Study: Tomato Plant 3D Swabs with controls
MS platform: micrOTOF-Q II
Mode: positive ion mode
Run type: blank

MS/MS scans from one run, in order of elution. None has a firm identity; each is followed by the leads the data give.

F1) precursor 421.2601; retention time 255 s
strong (>30%): 421.2568 [C22H38NaO6+ (precursor)]
medium (5-30%): 153.0558 [C8H9O3+] 171.0662 [C8H11O4+] 309.1319 [C14H22NaO6+] 361.2352 [C20H34NaO4+ loss of C2H4O2]
weak (<5%): 125.0594 154.0572 227.1289 249.1107 [C12H18NaO4+] 310.1358
Assignment: Ion C22H38NaO6+, likely [M+Na]+ of C22H38O6; structure open. Confidence 0.72.

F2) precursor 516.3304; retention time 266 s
strong (>30%): 516.3302 [C28H47NNaO6+ (precursor)]
medium (5-30%): 202.1223 248.1298 261.1130 266.1394 344.1844 [C18H27NNaO4+] 404.2071 [C20H31NNaO6+] 405.2265 456.3086 [C26H43NNaO4+ loss of C2H4O2] 457.3116
Assignment: Ion C28H47NNaO6+, likely [M+Na]+ of C28H47NO6; structure open. This scan alone may not settle the call. Confidence 0.82.

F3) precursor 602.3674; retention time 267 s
strong (>30%): 542.3456 [C30H49NNaO6+ loss of C2H4O2] 602.3665 [C32H53NNaO8+ (precursor)]
medium (5-30%): 246.1495 256.1381 [C9H22NO7+] 274.1469 [C16H20NO3+] 292.1567 370.2026 [C20H29NNaO4+] 430.2199 [C22H33NNaO6+] 482.3223 [C28H45NNaO4+] 543.3484
Assignment: Tentative composition C32H53NNaO8+. Confidence 0.63.

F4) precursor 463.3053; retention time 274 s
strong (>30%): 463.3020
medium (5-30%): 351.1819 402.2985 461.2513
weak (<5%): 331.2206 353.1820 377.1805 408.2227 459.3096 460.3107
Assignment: The ion is C25H44NaO6+. This scan alone may not settle the call.

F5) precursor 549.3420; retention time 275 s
strong (>30%): 489.3183 [C27H46NaO6+ loss of C2H4O2] 549.3410 [C29H50NaO8+ (precursor)]
medium (5-30%): 276.1629 304.1551 332.2230 377.1948 [C19H30NaO6+] 378.2226 437.2179 [C21H34NaO8+] 490.3287 546.3757
Assignment: Tentative composition C29H50NaO8+. Confidence 0.51.

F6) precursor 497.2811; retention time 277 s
strong (>30%): 497.2803 [C28H43NaO4P+ (precursor)]
medium (5-30%): 441.2205 [C24H35NaO4P+ loss of C4H8] 495.3563
weak (<5%): 193.0883 309.1261 313.2707 442.2339 443.2138 478.3704 484.3282
Assignment: [M+Na]+ of C28H43O4P; best candidate, uncertain: bis(2,4-ditert-butylphenyl) hydrogen phosphate, CC(C)(C)c1ccc(OP(=O)(O)Oc2ccc(C(C)(C)C)cc2C(C)(C)C)c(C(C)(C)C)c1. Likely class: Organic phosphoric acids and derivatives. This ion alone may not settle the call. Confidence 0.54.

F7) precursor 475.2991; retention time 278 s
strong (>30%): 251.0484 307.1122 [C16H20O4P+] 363.1732 [C20H28O4P+]
medium (5-30%): 252.0545 308.1133 362.1862 364.1757 419.2338 [C24H36O4P+ loss of C4H8]
weak (<5%): 365.1848 473.3484
Assignment: Ion C28H44O4P+, likely [M+H]+ of C28H43O4P; structure open. Likely class: Organic phosphoric acids and derivatives. Confidence 0.89.
Structure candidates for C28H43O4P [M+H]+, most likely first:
bis(2,4-ditert-butylphenyl) hydrogen phosphate, CC(C)(C)c1ccc(OP(=O)(O)Oc2ccc(C(C)(C)C)cc2C(C)(C)C)c(C(C)(C)C)c1 (30%)
bis(2,6-ditert-butylphenyl) hydrogen phosphate, CC(C)(C)c1cccc(C(C)(C)C)c1OP(=O)(O)Oc1c(C(C)(C)C)cccc1C(C)(C)C (7%)
CC(C)(C)CC(C)(C)c1ccc(OP(=O)(O)Oc2ccc(C(C)(C)CC(C)(C)C)cc2)cc1 (4%)
bis(3,5-ditert-butylphenyl) hydrogen phosphate, CC(C)(C)c1cc(OP(=O)(O)Oc2cc(C(C)(C)C)cc(C(C)(C)C)c2)cc(C(C)(C)C)c1 (3%)
none of these (56%)

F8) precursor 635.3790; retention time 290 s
strong (>30%): 251.0951 [C13H15O5+] 575.3564 [C31H52NaO8+ loss of C2H4O2] 635.3793 [C33H56NaO10+ (precursor)]
medium (5-30%): 205.0896 252.0965 269.1043 [C13H17O6+] 325.1641 463.2307 [C23H36NaO8+] 523.2548 [C25H40NaO10+] 576.3706
Assignment: Tentative composition C33H56NaO10+. This scan alone may not settle the call. Confidence 0.72.

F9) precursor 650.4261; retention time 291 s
strong (>30%): 284.1527 [C14H22NO5+] 396.2755 590.4023 [C32H57NNaO7+ loss of C2H4O2] 591.4079 650.4272
medium (5-30%): 397.2760 456.2981 478.2806 [C24H41NNaO7+] 568.4246 569.4218
Assignment: Ion C34H61NNaO9+, likely [M+Na]+ of C34H61NO9; structure open. Likely class: Carboxylic acids and derivatives. Confidence 0.86.

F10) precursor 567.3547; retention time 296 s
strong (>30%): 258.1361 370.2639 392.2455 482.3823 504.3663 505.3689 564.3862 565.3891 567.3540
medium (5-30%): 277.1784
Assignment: Tentative composition C29H52NaO9+. This ion alone may not settle the call.

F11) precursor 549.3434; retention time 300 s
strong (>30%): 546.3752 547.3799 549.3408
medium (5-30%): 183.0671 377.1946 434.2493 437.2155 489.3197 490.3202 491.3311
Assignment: The ion is C29H50NaO8+. This scan alone may not settle the call.

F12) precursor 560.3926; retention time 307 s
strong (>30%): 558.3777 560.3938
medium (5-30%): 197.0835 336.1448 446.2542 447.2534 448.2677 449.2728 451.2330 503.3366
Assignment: Tentative composition C31H55NNaO6+. This scan alone may not settle the call.

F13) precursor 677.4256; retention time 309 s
strong (>30%): 505.2785 [C26H42NaO8+] 617.4050 [C34H58NaO8+ loss of C2H4O2] 677.4274 [C36H62NaO10+ (precursor)]
medium (5-30%): 279.0893 [C14H15O6+] 393.1509 [C18H26NaO8+] 506.2831 565.3065 [C28H46NaO10+] 618.4062 674.4666 675.4637
Assignment: Tentative composition C36H62NaO10+. Confidence 0.66.

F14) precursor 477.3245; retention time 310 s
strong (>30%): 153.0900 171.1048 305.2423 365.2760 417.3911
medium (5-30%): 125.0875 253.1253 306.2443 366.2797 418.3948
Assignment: Tentative composition C26H46NaO6+. This scan alone may not settle the call.

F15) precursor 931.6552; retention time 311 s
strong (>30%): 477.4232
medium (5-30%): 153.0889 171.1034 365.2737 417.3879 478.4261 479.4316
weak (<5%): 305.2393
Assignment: Tentative composition C52H92NaO12+. This ion alone may not settle the call.

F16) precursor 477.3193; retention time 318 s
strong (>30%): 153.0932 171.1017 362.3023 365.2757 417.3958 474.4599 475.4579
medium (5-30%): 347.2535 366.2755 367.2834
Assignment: Tentative composition C26H46NaO6+. This scan alone may not settle the call.

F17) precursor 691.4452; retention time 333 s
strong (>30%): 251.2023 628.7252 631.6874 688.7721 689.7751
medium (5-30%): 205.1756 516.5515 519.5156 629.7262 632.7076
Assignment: Tentative composition C37H64NaO10+. This scan alone may not settle the call. Some main peaks are unassigned, so the spectrum may be mixed.

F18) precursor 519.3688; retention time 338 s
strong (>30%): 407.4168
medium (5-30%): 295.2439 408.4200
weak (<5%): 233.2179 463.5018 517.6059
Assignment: Tentative composition C29H52NaO6+. This scan alone may not settle the call.

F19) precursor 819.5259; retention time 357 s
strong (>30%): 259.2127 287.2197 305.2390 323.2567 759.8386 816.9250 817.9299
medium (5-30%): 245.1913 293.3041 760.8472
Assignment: Tentative composition C44H76NaO12+. This scan alone may not settle the call. Some main peaks are unassigned, so the spectrum may be mixed.

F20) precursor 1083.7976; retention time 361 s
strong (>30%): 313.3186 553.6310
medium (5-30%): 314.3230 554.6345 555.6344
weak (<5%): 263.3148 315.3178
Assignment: Tentative composition C60H116NaO10S2+. This ion alone may not settle the call. Some main peaks are unassigned, so the spectrum may be mixed.

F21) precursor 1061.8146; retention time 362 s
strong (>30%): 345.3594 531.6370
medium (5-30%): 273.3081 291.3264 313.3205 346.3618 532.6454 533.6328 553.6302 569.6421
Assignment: Tentative composition C60H117O10S2+. This ion alone may not settle the call. Some main peaks are unassigned, so the spectrum may be mixed.

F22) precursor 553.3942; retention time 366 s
strong (>30%): 313.3148 [C20H41O2+]
medium (5-30%): 263.3140 314.3190
weak (<5%): 315.3156
Assignment: Tentative composition C30H58NaO5S+. This scan alone may not settle the call. Confidence 0.68.
Structure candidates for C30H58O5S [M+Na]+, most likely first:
Didodecyl 3,3'-sulphinylbispropionate, CCCCCCCCCCCCOC(=O)CC[S+]([O-])CCC(=O)OCCCCCCCCCCCC (24%)
none of these (76%)

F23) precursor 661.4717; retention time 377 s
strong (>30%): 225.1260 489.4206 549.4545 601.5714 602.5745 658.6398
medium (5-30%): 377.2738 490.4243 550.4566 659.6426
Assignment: Tentative composition C37H66NaO8+. This scan alone may not settle the call.

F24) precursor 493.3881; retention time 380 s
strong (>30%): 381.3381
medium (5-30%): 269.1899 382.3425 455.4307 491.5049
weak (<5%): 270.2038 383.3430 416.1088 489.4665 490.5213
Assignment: Ion C28H54NaO5+, likely [M+Na]+ of C28H54O5; structure open. This scan alone may not settle the call. Confidence 0.74.
Structure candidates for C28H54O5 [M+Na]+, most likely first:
2-ethylhexyl 6-[6-(2-ethylhexoxy)-6-oxohexoxy]hexanoate, CCCCC(CC)COC(=O)CCCCCOCCCCCC(=O)OCC(CC)CCCC (15%)
none of these (85%)

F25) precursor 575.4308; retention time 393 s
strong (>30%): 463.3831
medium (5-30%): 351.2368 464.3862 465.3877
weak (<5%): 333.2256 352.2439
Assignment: Ion C33H60NaO6+, likely [M+Na]+ of C33H60O6; structure open. This scan alone may not settle the call. Confidence 0.72.
Structure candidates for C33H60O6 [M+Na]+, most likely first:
tris(2-ethylhexyl) cyclohexane-1,2,4-tricarboxylate, CCCCC(CC)COC(=O)C1CCC(C(=O)OCC(CC)CCCC)C(C(=O)OCC(CC)CCCC)C1 (22%)
tris(2-ethylhexyl) cyclohexane-1,3,5-tricarboxylate, CCCCC(CC)COC(=O)C1CC(C(=O)OCC(CC)CCCC)CC(C(=O)OCC(CC)CCCC)C1 (7%)
tris(2-ethylhexyl) cyclohexane-1,2,3-tricarboxylate, CCCCC(CC)COC(=O)C1CCCC(C(=O)OCC(CC)CCCC)C1C(=O)OCC(CC)CCCC (3%)
none of these (68%)

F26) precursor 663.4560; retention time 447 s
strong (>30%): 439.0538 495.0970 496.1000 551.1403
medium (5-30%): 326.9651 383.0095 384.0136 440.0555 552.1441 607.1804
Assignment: The ion is C42H64O4P+. This scan alone may not settle the call. Some main peaks are unassigned, so the spectrum may be mixed.

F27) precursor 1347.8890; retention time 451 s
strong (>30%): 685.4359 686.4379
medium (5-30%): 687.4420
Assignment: The ion is C84H126NaO8P2+. This ion alone may not settle the call. Some main peaks are unassigned, so the spectrum may be mixed.

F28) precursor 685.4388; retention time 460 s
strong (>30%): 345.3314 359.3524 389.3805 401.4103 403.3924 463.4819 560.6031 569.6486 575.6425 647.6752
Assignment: Tentative composition C42H63NaO4P+. This ion alone may not settle the call.

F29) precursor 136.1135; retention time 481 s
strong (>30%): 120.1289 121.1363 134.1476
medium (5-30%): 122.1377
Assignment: Tentative composition C9H14N+. This scan alone may not settle the call.

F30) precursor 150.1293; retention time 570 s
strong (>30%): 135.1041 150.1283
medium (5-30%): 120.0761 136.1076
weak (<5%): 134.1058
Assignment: Tentative composition C10H16N+. This scan alone may not settle the call. Confidence 0.75.
